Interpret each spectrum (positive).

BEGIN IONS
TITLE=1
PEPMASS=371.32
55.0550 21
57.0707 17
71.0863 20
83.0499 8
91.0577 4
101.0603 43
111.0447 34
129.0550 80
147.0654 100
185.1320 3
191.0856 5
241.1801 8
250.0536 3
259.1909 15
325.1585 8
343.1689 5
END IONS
By mass alone: 147.0654 C6H11O4+, 129.0550 C6H9O3+, 111.0447 C6H7O2+, 101.0603 C5H9O2+. tR 3.2 min.

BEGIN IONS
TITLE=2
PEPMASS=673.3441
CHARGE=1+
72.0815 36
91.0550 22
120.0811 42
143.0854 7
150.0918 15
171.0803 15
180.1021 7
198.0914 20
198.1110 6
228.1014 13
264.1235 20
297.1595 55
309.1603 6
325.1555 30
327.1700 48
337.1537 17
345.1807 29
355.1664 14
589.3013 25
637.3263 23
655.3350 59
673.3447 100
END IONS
By mass alone: 171.0803 C12H11O+, 150.0918 C9H12NO+, 143.0854 C11H11+, 120.0811 C8H10N+. Possible markers: 120.0811 (phenylalanine immonium). tR 3.2 min.

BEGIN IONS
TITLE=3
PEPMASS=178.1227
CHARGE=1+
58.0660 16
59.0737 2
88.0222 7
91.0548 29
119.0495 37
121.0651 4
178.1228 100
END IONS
By mass alone: 121.0651 C8H9O+, 91.0548 C7H7+. Possible markers: 91.0548 (benzyl or tropylium). tR 3.2 min.

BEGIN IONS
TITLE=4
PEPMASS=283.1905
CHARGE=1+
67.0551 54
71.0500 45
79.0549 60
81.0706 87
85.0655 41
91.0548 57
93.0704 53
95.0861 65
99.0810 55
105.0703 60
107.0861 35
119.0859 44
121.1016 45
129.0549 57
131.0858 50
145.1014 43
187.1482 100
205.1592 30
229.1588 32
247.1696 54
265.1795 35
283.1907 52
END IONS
By mass alone: 129.0549 C6H9O3+, 121.1016 C9H13+, 119.0859 C9H11+, 107.0861 C8H11+, 105.0703 C8H9+, 99.0810 C6H11O+, 95.0861 C7H11+, 93.0704 C7H9+, 91.0548 C7H7+. Possible markers: 91.0548 (benzyl or tropylium). tR 3.4 min.

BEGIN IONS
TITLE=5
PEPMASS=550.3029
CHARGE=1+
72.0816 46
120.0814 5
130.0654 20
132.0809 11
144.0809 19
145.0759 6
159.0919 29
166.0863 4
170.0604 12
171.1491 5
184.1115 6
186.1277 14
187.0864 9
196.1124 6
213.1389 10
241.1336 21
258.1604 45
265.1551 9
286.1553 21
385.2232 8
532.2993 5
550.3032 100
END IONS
By mass alone: 171.1491 C9H19N2O+, 159.0919 C10H11N2+, 145.0759 C9H9N2+, 144.0809 C10H10N+, 132.0809 C9H10N+, 130.0654 C9H8N+, 120.0814 C8H10N+. Possible markers: 159.0919 (tryptophan immonium), 130.0654 (indole methylene). tR 3.3 min.

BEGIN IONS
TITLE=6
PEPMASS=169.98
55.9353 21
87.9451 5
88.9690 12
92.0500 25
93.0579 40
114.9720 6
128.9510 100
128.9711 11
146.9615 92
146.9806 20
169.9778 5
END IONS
Likely inorganic or metal-containing ion. tR 3.3 min.

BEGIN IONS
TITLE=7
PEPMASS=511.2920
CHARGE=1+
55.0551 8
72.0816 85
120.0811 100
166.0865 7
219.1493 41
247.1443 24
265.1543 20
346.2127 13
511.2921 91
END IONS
By mass alone: 166.0865 C9H12NO2+, 120.0811 C8H10N+. Possible markers: 120.0811 (phenylalanine immonium). tR 3.3 min.

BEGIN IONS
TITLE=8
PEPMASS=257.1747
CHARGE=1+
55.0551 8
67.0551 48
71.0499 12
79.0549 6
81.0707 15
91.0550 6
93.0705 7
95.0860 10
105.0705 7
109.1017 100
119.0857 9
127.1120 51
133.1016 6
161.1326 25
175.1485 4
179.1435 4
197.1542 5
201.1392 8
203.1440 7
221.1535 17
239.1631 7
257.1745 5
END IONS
By mass alone: 127.1120 C8H15O+, 109.1017 C8H13+, 95.0860 C7H11+. tR 3.2 min.

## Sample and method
Organism: Penicillium viridicatum
Mass spectrometer: Q Exactive Plus
Preparation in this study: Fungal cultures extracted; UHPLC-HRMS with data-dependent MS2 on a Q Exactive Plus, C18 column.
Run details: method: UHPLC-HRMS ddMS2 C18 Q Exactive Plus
Data set: environmental fungi dataset 01
